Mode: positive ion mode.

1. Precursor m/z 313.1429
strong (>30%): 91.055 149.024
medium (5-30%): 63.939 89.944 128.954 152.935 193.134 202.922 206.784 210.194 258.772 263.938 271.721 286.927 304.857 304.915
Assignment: [M+H]+ of C19H20O4; a weak lead is Benzyl butyl phthalate, CCCCOC(=O)c1ccccc1C(=O)OCc1ccccc1 or something close to it. Estimated probability 0.60. Eluted at 20.7 min. Energy setting: 35.
Ranked candidates for C19H20O4 [M+H]+: Benzyl butyl phthalate, CCCCOC(=O)c1ccccc1C(=O)OCc1ccccc1 0.39 | something else 0.61

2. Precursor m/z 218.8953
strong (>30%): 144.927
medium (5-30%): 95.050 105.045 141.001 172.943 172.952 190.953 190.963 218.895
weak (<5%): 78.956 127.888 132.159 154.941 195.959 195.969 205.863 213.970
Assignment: Reads as inorganic or metal-containing ion. Estimated probability 0.80. Eluted at 20.9 min. Energy setting: 35.

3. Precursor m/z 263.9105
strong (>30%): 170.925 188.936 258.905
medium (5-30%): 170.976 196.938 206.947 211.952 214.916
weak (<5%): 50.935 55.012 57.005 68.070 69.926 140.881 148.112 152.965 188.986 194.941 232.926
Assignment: Reads as inorganic or metal-containing ion. Estimated probability 0.80. Eluted at 20.8 min. Energy setting: 35.

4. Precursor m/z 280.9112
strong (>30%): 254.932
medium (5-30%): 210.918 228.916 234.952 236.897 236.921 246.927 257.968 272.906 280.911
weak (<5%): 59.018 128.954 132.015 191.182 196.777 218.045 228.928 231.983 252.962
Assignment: Reads as inorganic or metal-containing ion. Estimated probability 0.80. Eluted at 20.5 min. Energy setting: 35.

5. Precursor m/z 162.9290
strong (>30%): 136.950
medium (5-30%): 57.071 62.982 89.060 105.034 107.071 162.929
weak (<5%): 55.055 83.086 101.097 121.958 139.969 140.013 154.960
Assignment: No annotation. Eluted at 20.4 min. Energy setting: 35.

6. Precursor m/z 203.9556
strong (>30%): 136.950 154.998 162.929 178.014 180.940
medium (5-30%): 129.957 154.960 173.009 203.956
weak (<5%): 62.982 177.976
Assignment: Reads as inorganic or metal-containing ion. Estimated probability 0.80. Eluted at 21.3 min. Energy setting: 35.

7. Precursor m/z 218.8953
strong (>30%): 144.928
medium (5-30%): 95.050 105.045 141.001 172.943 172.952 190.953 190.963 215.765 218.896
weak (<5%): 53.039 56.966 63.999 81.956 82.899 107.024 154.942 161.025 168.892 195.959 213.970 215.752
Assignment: Reads as inorganic or metal-containing ion. Estimated probability 0.80. The spectrum may be mixed. Eluted at 20.2 min. Energy setting: 35.

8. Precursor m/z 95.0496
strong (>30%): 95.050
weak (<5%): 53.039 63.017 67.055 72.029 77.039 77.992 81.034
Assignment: Losses from the precursor: H2O to 77.039, CO to 67.055, C2H2O to 53.039. By mass alone: 81.034 C5H5O+, 77.039 C6H5+. Eluted at 20.5 min. Energy setting: 35.

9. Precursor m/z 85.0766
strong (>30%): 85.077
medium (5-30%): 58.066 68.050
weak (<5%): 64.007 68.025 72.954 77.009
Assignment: Losses from the precursor: NH3 to 68.050, HCN to 58.066. Eluted at 20.3 min. Energy setting: 35.

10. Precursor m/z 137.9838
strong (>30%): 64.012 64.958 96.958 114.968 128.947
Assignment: Reads as inorganic or metal-containing ion. Estimated probability 0.65. Eluted at 20.3 min. Energy setting: 35.

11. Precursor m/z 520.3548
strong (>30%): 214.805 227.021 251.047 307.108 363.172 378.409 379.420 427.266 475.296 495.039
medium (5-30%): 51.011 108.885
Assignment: Best ion formula, uncertain: C30H51NO4P+. This scan alone may not settle the call. Eluted at 21.0 min. Energy setting: 35.

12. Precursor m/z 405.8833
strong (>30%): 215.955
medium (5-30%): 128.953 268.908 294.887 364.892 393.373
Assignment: Reads as inorganic or metal-containing ion. Estimated probability 0.65. Eluted at 20.8 min. Energy setting: 35.

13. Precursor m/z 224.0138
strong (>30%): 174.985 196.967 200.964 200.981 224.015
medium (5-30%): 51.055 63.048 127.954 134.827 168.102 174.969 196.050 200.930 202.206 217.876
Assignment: Reads as inorganic or metal-containing ion. Estimated probability 0.80. Eluted at 20.7 min. Energy setting: 35.

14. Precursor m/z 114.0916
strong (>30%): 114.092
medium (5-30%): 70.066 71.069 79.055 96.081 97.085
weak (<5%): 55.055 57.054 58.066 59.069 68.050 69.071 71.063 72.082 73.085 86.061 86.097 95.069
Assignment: Losses from the precursor: H2O to 96.081, H2O + NH3 to 79.055, C2H2O to 72.082, CH3NO to 69.071. Likely formula C6H11NO ([M+H]+, ion C6H12NO+). Estimated probability 0.80. Eluted at 21.2 min. Energy setting: 35.
Ranked candidates: Caprolactam, OC1=NCCCCC1 as [M+H]+ 0.11 | 3-iminohexan-2-one, CCCC(=N)C(C)=O as [M+H]+ 0.11 | Aminocaproic acid, NCCCCCC(=O)O as [M+H-H2O]+ 0.09 | Leucine, CC(C)CC(N)C(=O)O as [M+H-H2O]+ 0.03 | something else 0.66

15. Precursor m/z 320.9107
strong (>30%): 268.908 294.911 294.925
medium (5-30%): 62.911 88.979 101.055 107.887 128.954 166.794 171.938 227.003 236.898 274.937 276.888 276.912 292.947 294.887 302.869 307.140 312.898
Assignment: Reads as inorganic or metal-containing ion. Estimated probability 0.80. Eluted at 20.8 min. Energy setting: 35.

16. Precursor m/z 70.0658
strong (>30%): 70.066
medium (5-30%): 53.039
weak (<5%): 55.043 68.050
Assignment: Losses from the precursor: NH3 to 53.039. Best ion formula, uncertain: C4H8N+. Estimated probability 0.63. Eluted at 20.3 min. Energy setting: 35.

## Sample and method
Acquired on: Q Exactive
Run details: treatment: 13C7,15N-labelled homarine; setting: Puget Sound seawater, 8 m depth, summer; latitude and longitude as deposited: 48.15 N, 123.01 W; dose: 90 nM; material: marine particulate matter on filter; method: HILIC positive mode DDA; time: 24 hours
Title: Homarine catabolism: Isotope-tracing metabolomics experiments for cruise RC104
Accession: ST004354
